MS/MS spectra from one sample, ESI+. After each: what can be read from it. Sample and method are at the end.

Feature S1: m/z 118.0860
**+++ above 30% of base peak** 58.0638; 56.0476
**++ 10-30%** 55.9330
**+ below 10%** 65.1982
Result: The ion is C5H12NO2+. This scan alone may not settle the call. Retention 4 s.
Fragment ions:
58.0638 C3H8N+ (loss of C2H4O2)

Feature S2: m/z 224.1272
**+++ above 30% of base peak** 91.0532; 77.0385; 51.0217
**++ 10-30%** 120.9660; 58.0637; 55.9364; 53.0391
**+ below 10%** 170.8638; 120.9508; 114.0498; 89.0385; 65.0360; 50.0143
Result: The ion is C12H18NO3+. This scan alone may not settle the call. Retention 7 s.
Fragment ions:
91.0532 C7H7+ (loss of C5H11NO3)
89.0385 C7H5+ (loss of C5H13NO3)
77.0385 C6H5+ (loss of C6H13NO3)
58.0637 C3H8N+ (loss of C9H10O3)
53.0391 C4H5+ (loss of C8H13NO3)
51.0217 C4H3+ (loss of C8H15NO3)

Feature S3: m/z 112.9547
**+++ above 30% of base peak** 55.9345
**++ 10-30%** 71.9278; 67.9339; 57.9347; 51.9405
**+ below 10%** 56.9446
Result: Reads as inorganic or metal-containing ion. This scan alone may not settle the call. Retention 10 s.

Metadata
Sample origin: Antarctic bacteria
Mass spectrometer: Agilent QTOF
Medium: M2
Data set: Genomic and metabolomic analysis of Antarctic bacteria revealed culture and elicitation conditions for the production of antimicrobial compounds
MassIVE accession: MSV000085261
